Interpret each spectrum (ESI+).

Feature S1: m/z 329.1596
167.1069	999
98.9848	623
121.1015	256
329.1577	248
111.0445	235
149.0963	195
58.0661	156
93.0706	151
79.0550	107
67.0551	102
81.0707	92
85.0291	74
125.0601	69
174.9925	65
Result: C16H25O7+; most likely C16H24O7 as [M+H]+. No structure assigned. Estimated probability 0.75. CE 27.5.
Fragment ions: m/z 329.1577 C16H25O7+ precursor; m/z 167.1069 C10H15O2+; m/z 149.0963 C10H13O+; m/z 125.0601 C7H9O2+; m/z 121.1015 C9H13+; m/z 111.0445 C6H7O2+; m/z 93.0706 C7H9+; m/z 85.0291 C4H5O2+; m/z 81.0707 C6H9+; m/z 79.0550 C6H7+; m/z 67.0551 C5H7+

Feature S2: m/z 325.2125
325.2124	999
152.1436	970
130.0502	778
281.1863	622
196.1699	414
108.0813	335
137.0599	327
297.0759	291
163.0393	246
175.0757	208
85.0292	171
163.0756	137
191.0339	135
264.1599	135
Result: Losses from the precursor: C5H7NO3 to 196.1699. By mass alone: 152.1436 C10H18N+, 130.0502 C5H8NO3+, 108.0813 C7H10N+, 85.0292 C4H5O2+. No formula scored well. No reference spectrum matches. CE 27.5.

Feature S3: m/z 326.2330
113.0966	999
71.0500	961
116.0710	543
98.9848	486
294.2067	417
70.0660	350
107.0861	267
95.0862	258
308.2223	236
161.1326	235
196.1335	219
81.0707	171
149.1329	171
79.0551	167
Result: C18H32NO4+; most likely C18H31NO4 as [M+H]+. No structure assigned. Estimated probability 0.84. CE 27.5.
Fragment ions: m/z 308.2223 C18H30NO3+; m/z 294.2067 C17H28NO3+; m/z 196.1335 C11H18NO2+; m/z 161.1326 C12H17+; m/z 149.1329 C11H17+; m/z 116.0710 C5H10NO2+; m/z 113.0966 C7H13O+; m/z 107.0861 C8H11+; m/z 95.0862 C7H11+; m/z 81.0707 C6H9+; m/z 79.0551 C6H7+; m/z 71.0500 C4H7O+; m/z 70.0660 C4H8N+

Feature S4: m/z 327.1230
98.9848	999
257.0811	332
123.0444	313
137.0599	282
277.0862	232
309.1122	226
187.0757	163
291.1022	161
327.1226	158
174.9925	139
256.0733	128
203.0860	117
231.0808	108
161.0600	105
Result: C19H19O5+; most likely C19H18O5 as [M+H]+. No structure assigned. Estimated probability 0.73. CE 27.5.
Fragment ions: m/z 327.1226 C19H19O5+ precursor; m/z 309.1122 C19H17O4+; m/z 291.1022 C19H15O3+; m/z 277.0862 C18H13O3+; m/z 257.0811 C15H13O4+; m/z 256.0733 C15H12O4+•; m/z 231.0808 C17H11O+; m/z 203.0860 C16H11+; m/z 187.0757 C12H11O2+; m/z 161.0600 C10H9O2+; m/z 137.0599 C8H9O2+; m/z 123.0444 C7H7O2+

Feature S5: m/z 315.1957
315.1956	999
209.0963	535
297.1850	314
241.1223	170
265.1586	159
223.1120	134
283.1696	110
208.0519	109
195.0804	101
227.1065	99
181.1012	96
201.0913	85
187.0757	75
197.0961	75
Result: Composition C20H27O3+; not identified further. Estimated probability 0.98. CE 27.5.
Fragment ions: m/z 315.1956 C20H27O3+ precursor; m/z 297.1850 C20H25O2+; m/z 283.1696 C19H23O2+; m/z 265.1586 C19H21O+; m/z 241.1223 C16H17O2+; m/z 227.1065 C15H15O2+; m/z 201.0913 C13H13O2+; m/z 197.0961 C14H13O+; m/z 187.0757 C12H11O2+; m/z 181.1012 C14H13+

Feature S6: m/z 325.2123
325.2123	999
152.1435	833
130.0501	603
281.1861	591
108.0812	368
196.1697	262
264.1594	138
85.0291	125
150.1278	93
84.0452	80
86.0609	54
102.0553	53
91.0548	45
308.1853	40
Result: Losses from the precursor: C5H7NO3 to 196.1697. By mass alone: 152.1435 C10H18N+, 150.1278 C10H16N+, 130.0501 C5H8NO3+, 108.0812 C7H10N+, 102.0553 C4H8NO2+, 91.0548 C7H7+, 85.0291 C4H5O2+, 84.0452 C4H6NO+. No formula scored well. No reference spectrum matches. CE 27.5.

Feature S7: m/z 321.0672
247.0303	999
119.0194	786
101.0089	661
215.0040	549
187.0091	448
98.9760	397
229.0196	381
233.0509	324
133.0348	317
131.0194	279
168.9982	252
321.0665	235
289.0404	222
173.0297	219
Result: Losses from the precursor: CH4O to 289.0404. No formula scored well. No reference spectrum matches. CE 27.5.

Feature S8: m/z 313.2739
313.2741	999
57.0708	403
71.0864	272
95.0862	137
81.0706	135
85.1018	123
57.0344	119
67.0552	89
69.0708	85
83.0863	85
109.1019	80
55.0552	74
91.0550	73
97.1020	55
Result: Likely the lipid MG 16:0 (C19H38O4, [M+H-H2O]+). Estimated probability 0.83. CE 27.5.
Fragment ions: m/z 313.2741 C19H37O3+ precursor; m/z 109.1019 C8H13+; m/z 97.1020 C7H13+; m/z 95.0862 C7H11+; m/z 91.0550 C7H7+; m/z 85.1018 C6H13+; m/z 83.0863 C6H11+; m/z 81.0706 C6H9+; m/z 71.0864 C5H11+; m/z 69.0708 C5H9+; m/z 67.0552 C5H7+; m/z 57.0708 C4H9+; m/z 57.0344 C3H5O+; m/z 55.0552 C4H7+

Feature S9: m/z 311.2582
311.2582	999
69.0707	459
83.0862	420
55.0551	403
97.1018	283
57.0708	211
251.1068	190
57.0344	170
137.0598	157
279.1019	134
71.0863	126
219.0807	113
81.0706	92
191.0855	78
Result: Tentatively the lipid MG 16:1 (C19H36O4, [M+H-H2O]+). Estimated probability 0.50. CE 27.5.
Fragment ions: m/z 311.2582 C19H35O3+ precursor; m/z 137.0598 C8H9O2+; m/z 97.1018 C7H13+; m/z 83.0862 C6H11+; m/z 81.0706 C6H9+; m/z 71.0863 C5H11+; m/z 69.0707 C5H9+; m/z 57.0708 C4H9+; m/z 57.0344 C3H5O+; m/z 55.0551 C4H7+

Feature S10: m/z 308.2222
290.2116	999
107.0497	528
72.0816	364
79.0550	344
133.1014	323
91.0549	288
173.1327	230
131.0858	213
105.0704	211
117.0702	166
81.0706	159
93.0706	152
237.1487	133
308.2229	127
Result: C18H30NO3+; most likely C18H29NO3 as [M+H]+. No structure assigned. Estimated probability 0.84. CE 27.5.
Ranked candidates for C18H29NO3 [M+H]+: CCC(=O)CCC=CCCC=CC=CC(=O)NCC(C)(C)O 29%; CC(=O)CCCC=CCCC=CC=CC(=O)NCC(C)(C)O (in silico) 3%; not listed 68%
Fragment ions: m/z 308.2229 C18H30NO3+ precursor; m/z 290.2116 C18H28NO2+; m/z 237.1487 C14H21O3+; m/z 173.1327 C13H17+; m/z 133.1014 C10H13+; m/z 131.0858 C10H11+; m/z 117.0702 C9H9+; m/z 107.0497 C7H7O+; m/z 105.0704 C8H9+; m/z 93.0706 C7H9+; m/z 91.0549 C7H7+; m/z 81.0706 C6H9+; m/z 79.0550 C6H7+; m/z 72.0816 C4H10N+

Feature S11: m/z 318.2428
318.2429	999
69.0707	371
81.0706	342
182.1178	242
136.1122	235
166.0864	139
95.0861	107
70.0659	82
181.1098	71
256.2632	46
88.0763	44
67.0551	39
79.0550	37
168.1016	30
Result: C20H32NO2+; most likely C20H31NO2 as [M+H]+. No structure assigned. Estimated probability 0.81. CE 27.5.
Fragment ions: m/z 318.2429 C20H32NO2+ precursor; m/z 182.1178 C10H16NO2+; m/z 181.1098 C10H15NO2+•; m/z 168.1016 C9H14NO2+; m/z 166.0864 C9H12NO2+; m/z 136.1122 C9H14N+; m/z 95.0861 C7H11+; m/z 88.0763 C4H10NO+; m/z 81.0706 C6H9+; m/z 79.0550 C6H7+; m/z 70.0659 C4H8N+; m/z 69.0707 C5H9+; m/z 67.0551 C5H7+

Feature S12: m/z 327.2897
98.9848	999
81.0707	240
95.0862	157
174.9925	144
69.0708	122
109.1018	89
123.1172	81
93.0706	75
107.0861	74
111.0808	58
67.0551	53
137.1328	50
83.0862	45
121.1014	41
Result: C20H39O3+; most likely C20H38O3 as [M+H]+. No structure assigned. Much of the strong signal is not assigned to this ion. CE 27.5.

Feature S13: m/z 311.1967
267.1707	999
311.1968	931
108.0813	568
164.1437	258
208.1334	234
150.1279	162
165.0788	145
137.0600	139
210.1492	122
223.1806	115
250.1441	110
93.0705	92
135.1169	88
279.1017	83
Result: Ion formula probably C16H27N2O4+. Estimated probability 0.81. CE 27.5.
Fragment ions: m/z 311.1968 C16H27N2O4+ precursor; m/z 267.1707 C14H23N2O3+; m/z 250.1441 C14H20NO3+; m/z 223.1806 C13H23N2O+; m/z 210.1492 C12H20NO2+; m/z 208.1334 C12H18NO2+; m/z 165.0788 C9H11NO2+•; m/z 164.1437 C11H18N+; m/z 150.1279 C10H16N+; m/z 137.0600 C8H9O2+; m/z 135.1169 C10H15+; m/z 108.0813 C7H10N+; m/z 93.0705 C7H9+

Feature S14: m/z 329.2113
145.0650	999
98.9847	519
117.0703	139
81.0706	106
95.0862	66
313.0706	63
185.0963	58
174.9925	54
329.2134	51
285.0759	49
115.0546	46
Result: C21H29O3+; most likely C21H28O3 as [M+H]+. No structure assigned. Estimated probability 0.77. CE 27.5.
Fragment ions: m/z 329.2134 C21H29O3+ precursor; m/z 185.0963 C13H13O+; m/z 145.0650 C10H9O+; m/z 117.0703 C9H9+; m/z 115.0546 C9H7+; m/z 95.0862 C7H11+; m/z 81.0706 C6H9+

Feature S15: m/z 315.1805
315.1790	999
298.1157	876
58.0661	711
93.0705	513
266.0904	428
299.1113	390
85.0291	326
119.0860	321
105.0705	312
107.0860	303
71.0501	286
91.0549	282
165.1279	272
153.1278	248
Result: Losses from the precursor: C6H10O5 to 153.1278. By mass alone: 165.1279 C11H17O+, 153.1278 C10H17O+, 119.0860 C9H11+, 107.0860 C8H11+, 105.0705 C8H9+, 93.0705 C7H9+, 91.0549 C7H7+, 85.0291 C4H5O2+. No formula scored well. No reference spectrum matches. CE 27.5.

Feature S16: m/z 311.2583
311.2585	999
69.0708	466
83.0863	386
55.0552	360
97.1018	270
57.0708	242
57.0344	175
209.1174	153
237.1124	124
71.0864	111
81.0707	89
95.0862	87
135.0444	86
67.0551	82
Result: Tentatively the lipid MG 16:1 (C19H36O4, [M+H-H2O]+). Estimated probability 0.51. CE 27.5.
Fragment ions: m/z 311.2585 C19H35O3+ precursor; m/z 97.1018 C7H13+; m/z 95.0862 C7H11+; m/z 83.0863 C6H11+; m/z 81.0707 C6H9+; m/z 71.0864 C5H11+; m/z 69.0708 C5H9+; m/z 67.0551 C5H7+; m/z 57.0708 C4H9+; m/z 57.0344 C3H5O+; m/z 55.0552 C4H7+

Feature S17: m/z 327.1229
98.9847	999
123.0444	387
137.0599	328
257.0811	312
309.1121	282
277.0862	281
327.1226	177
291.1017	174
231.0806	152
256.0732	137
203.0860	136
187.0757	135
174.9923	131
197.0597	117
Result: C19H19O5+; most likely C19H18O5 as [M+H]+. No structure assigned. Estimated probability 0.73. CE 27.5.
Fragment ions: m/z 327.1226 C19H19O5+ precursor; m/z 309.1121 C19H17O4+; m/z 291.1017 C19H15O3+; m/z 277.0862 C18H13O3+; m/z 257.0811 C15H13O4+; m/z 256.0732 C15H12O4+•; m/z 231.0806 C17H11O+; m/z 203.0860 C16H11+; m/z 197.0597 C13H9O2+; m/z 187.0757 C12H11O2+; m/z 137.0599 C8H9O2+; m/z 123.0444 C7H7O2+

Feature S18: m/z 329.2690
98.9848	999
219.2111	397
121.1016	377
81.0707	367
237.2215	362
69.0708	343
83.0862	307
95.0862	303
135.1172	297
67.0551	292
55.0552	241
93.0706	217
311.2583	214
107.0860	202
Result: Composition C19H37O4+; not identified further. Likely class: Glycerolipids. Estimated probability 1.00. CE 27.5.
Fragment ions: m/z 311.2583 C19H35O3+; m/z 237.2215 C16H29O+; m/z 219.2111 C16H27+; m/z 135.1172 C10H15+; m/z 121.1016 C9H13+; m/z 107.0860 C8H11+; m/z 95.0862 C7H11+; m/z 93.0706 C7H9+; m/z 83.0862 C6H11+; m/z 81.0707 C6H9+; m/z 69.0708 C5H9+; m/z 67.0551 C5H7+; m/z 55.0552 C4H7+

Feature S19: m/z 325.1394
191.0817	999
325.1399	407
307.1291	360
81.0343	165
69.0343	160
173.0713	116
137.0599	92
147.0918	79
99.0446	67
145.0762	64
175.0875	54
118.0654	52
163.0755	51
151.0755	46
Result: [M+H]+ of C15H20N2O6, probably Quinoxalinedione + 2Methyl +, Cc1cc2[nH]c(=O)c(=O)n(CC(O)C(O)C(O)CO)c2cc1C. Likely class: Diazanaphthalenes. Estimated probability 0.82. CE 27.5.
Ranked candidates for C15H20N2O6 [M+H]+: Quinoxalinedione + 2Methyl +, Cc1cc2[nH]c(=O)c(=O)n(CC(O)C(O)C(O)CO)c2cc1C 82%; not listed 18%
Fragment ions: m/z 325.1399 C15H21N2O6+ precursor; m/z 307.1291 C15H19N2O5+; m/z 191.0817 C10H11N2O2+ from *n1c(=O)c(=O)[nH]c2cc(C)c(C)cc21; m/z 175.0875 C10H11N2O+; m/z 173.0713 C10H9N2O+; m/z 163.0755 C10H11O2+; m/z 151.0755 C9H11O2+; m/z 147.0918 C9H11N2+; m/z 145.0762 C9H9N2+; m/z 137.0599 C8H9O2+; m/z 118.0654 C8H8N+; m/z 99.0446 C5H7O2+; m/z 81.0343 C5H5O+; m/z 69.0343 C4H5O+

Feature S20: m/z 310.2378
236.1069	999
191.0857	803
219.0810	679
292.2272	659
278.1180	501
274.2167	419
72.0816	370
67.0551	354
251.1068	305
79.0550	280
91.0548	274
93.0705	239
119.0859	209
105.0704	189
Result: Composition C18H32NO3+; not identified further. CE 27.5.

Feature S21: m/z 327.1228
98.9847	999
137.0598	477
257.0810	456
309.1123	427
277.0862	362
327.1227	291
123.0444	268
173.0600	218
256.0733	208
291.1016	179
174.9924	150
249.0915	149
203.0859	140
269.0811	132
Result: C19H19O5+; most likely C19H18O5 as [M+H]+. No structure assigned. Estimated probability 0.73. CE 27.5.
Fragment ions: m/z 327.1227 C19H19O5+ precursor; m/z 309.1123 C19H17O4+; m/z 291.1016 C19H15O3+; m/z 277.0862 C18H13O3+; m/z 269.0811 C16H13O4+; m/z 257.0810 C15H13O4+; m/z 256.0733 C15H12O4+•; m/z 249.0915 C17H13O2+; m/z 203.0859 C16H11+; m/z 173.0600 C11H9O2+; m/z 137.0598 C8H9O2+; m/z 123.0444 C7H7O2+

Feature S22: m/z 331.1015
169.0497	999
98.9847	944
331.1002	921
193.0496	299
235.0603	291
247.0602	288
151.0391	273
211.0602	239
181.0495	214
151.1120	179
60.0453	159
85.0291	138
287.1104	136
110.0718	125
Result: Losses from the precursor: C6H10O5 to 169.0497, C6H12O6 to 151.0391. By mass alone: 151.1120 C10H15O+, 110.0718 C5H8N3+, 85.0291 C4H5O2+. Candidate ion formulas, none certain: C8H20N4O8P+ (score 0.14, explains 88%). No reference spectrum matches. CE 27.5.

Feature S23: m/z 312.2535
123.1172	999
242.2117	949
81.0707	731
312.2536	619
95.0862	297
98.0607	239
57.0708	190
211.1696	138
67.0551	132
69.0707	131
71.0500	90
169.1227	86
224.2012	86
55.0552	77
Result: C18H34NO3+; most likely C18H33NO3 as [M+H]+. No structure assigned. Estimated probability 0.84. CE 27.5.
Fragment ions: m/z 312.2536 C18H34NO3+ precursor; m/z 242.2117 C14H28NO2+; m/z 224.2012 C14H26NO+; m/z 211.1696 C13H23O2+; m/z 169.1227 C10H17O2+; m/z 123.1172 C9H15+; m/z 98.0607 C5H8NO+; m/z 95.0862 C7H11+; m/z 81.0707 C6H9+; m/z 71.0500 C4H7O+; m/z 69.0707 C5H9+; m/z 67.0551 C5H7+; m/z 57.0708 C4H9+; m/z 55.0552 C4H7+

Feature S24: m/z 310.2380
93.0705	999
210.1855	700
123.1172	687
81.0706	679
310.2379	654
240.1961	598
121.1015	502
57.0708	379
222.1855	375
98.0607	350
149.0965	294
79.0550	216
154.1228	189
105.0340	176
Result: C18H32NO3+; most likely C18H31NO3 as [M+H]+. No structure assigned. Estimated probability 0.72. CE 27.5.
Fragment ions: m/z 310.2379 C18H32NO3+ precursor; m/z 240.1961 C14H26NO2+; m/z 222.1855 C14H24NO+; m/z 210.1855 C13H24NO+; m/z 154.1228 C9H16NO+; m/z 149.0965 C10H13O+; m/z 123.1172 C9H15+; m/z 121.1015 C9H13+; m/z 105.0340 C7H5O+; m/z 98.0607 C5H8NO+; m/z 93.0705 C7H9+; m/z 81.0706 C6H9+; m/z 79.0550 C6H7+; m/z 57.0708 C4H9+

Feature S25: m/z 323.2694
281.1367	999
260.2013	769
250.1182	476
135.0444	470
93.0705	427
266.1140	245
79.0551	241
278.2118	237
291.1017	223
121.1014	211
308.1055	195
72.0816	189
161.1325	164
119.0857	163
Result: Losses from the precursor: C2H7N to 278.2118. By mass alone: 161.1325 C12H17+, 121.1014 C9H13+, 119.0857 C9H11+, 93.0705 C7H9+. No formula scored well. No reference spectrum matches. CE 27.5.

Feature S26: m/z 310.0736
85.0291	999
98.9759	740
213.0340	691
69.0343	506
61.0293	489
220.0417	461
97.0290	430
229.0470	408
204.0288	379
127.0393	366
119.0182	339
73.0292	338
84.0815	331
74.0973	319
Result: Probably not a sample metabolite as such: calcium adduct ion, CaC14H17NO3Na+. Estimated probability 0.55. CE 27.5.

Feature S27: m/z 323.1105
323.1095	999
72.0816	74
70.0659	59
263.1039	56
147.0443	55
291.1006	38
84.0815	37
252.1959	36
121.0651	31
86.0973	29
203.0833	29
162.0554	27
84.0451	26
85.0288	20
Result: By mass alone: 121.0651 C8H9O+, 85.0288 C4H5O2+, 84.0815 C5H10N+, 84.0451 C4H6NO+. No formula scored well. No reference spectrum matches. CE 27.5.

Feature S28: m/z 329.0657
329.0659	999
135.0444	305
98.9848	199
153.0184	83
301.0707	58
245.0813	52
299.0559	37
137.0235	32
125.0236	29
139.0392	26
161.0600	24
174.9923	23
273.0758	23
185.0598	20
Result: C17H13O7+; most likely C17H12O7 as [M+H]+. No structure assigned. Estimated probability 0.85. CE 27.5.
Fragment ions: m/z 329.0659 C17H13O7+ precursor; m/z 301.0707 C16H13O6+; m/z 299.0559 C16H11O6+; m/z 273.0758 C15H13O5+; m/z 245.0813 C14H13O4+; m/z 185.0598 C12H9O2+; m/z 161.0600 C10H9O2+; m/z 153.0184 C7H5O4+; m/z 139.0392 C7H7O3+; m/z 137.0235 C7H5O3+; m/z 135.0444 C8H7O2+; m/z 125.0236 C6H5O3+

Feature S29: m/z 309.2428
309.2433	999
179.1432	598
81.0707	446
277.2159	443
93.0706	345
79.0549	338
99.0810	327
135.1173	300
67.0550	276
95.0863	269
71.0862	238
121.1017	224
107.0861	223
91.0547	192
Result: Tentatively the lipid FA 18:3;O methyl ester (C19H32O3, [M+H]+). Estimated probability 0.63. CE 27.5.
Fragment ions: m/z 309.2433 C19H33O3+ precursor; m/z 179.1432 C12H19O+; m/z 135.1173 C10H15+; m/z 121.1017 C9H13+; m/z 107.0861 C8H11+; m/z 99.0810 C6H11O+; m/z 95.0863 C7H11+; m/z 93.0706 C7H9+; m/z 91.0547 C7H7+; m/z 81.0707 C6H9+; m/z 79.0549 C6H7+; m/z 71.0862 C5H11+; m/z 67.0550 C5H7+

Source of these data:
Source given for the study: Zanthoxylum armatum
Instrument: Q Exactive
Project: Reference metabolome of Zanthoxylum armatum, several tissues, redundant spectra removed
